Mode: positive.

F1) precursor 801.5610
- top, 70-100%: 219.1216 [C17H15+]
- mid, 10-30%: 728.3704, 784.5220
- low, 0-10%: 203.1166 [C7H15N4O3+], 504.0688, 560.3240, 783.5729
Call: Best ion formula, uncertain: C48H73N4O6+. This ion alone may not settle the call. Eluted at 46.8 min.

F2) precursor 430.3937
- top, 70-100%: 297.2832 [C19H37O2+]
- mid, 10-30%: 174.1184
- low, 0-10%: 412.3564
Call: The ion is C25H52NO4+. A better scan would help confirm this. Eluted at 46.9 min.

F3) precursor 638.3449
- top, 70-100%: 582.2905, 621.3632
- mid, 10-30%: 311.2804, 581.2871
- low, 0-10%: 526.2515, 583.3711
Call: Best ion formula, uncertain: C33H54NO7P2+. This ion alone may not settle the call. Eluted at 46.8 min.

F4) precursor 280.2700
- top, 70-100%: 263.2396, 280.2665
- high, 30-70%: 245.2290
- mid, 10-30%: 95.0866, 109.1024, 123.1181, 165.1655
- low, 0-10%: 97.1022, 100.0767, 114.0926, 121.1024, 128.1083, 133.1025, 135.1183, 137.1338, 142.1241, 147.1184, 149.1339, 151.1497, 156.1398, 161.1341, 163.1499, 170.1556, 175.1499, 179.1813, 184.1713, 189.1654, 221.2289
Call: Formula: undetermined. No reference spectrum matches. Eluted at 46.6 min.

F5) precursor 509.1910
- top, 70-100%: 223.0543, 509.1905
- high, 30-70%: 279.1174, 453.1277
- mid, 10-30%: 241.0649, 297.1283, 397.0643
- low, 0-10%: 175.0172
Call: Reads as metal adduct ion. Eluted at 46.7 min.

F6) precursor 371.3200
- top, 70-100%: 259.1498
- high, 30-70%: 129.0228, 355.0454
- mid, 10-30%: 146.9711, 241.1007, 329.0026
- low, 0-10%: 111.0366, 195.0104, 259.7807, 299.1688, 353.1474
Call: The ion is C22H43O4+. A better scan would help confirm this. Much of the strong signal is not assigned to this ion. Eluted at 46.6 min.

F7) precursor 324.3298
- top, 70-100%: 324.3299 [C21H42NO+ (precursor)]
- mid, 10-30%: 97.1023 [C7H13+], 289.2925 [C21H37+], 307.3030 [C21H39O+]
- low, 0-10%: 95.0867 [C7H11+], 100.0769 [C5H10NO+], 109.1025 [C8H13+], 111.1182 [C8H15+], 114.0927 [C6H12NO+], 121.1027 [C9H13+], 123.1182 [C9H15+], 125.0976 [C8H13O+], 128.1084 [C7H14NO+], 135.1184 [C10H15+], 139.1133 [C9H15O+], 142.1241 [C8H16NO+], 149.1342 [C11H17+], 153.1292 [C10H17O+], 156.1401 [C9H18NO+], 163.1501 [C12H19+], 170.1559 [C10H20NO+], 177.1658 [C13H21+], 184.1716 [C11H22NO+], 198.1874 [C12H24NO+], 212.2030 [C13H26NO+], 226.2192 [C14H28NO+], 254.2507 [C16H32NO+], 268.2664 [C17H34NO+]
Call: Likely formula C21H41NO ([M+H]+, ion C21H42NO+). Likely class: Fatty Acyls. Eluted at 47.1 min.

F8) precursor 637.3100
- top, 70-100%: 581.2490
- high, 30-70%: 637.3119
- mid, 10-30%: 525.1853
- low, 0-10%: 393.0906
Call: Precursor loses C4H8 to 581.2490. Formula candidates: C29H49O15+ (score 0.35, explains 100%). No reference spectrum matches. Eluted at 46.8 min.

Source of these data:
Organism or sample type: Mus musculus
Acquired on: LTQ Orbitrap Velos
Preparation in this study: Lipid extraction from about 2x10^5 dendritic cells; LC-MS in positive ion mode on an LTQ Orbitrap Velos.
Study design: Lipidomics of mouse dendritic cells infected with wild-type West Nile virus (NY strain), compared with mock-inoculated and untreated cells. Cells were sampled over a time course from 0 to 24 hours with two biological replicates per condition.
Time: 12 h
Treatment: West Nile virus wild type (WNV-NY)
Method: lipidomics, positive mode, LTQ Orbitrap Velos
Material: dendritic cells
Data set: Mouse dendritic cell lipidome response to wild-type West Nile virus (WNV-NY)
Keywords: omics, proteomics, West Nile virus
Accession: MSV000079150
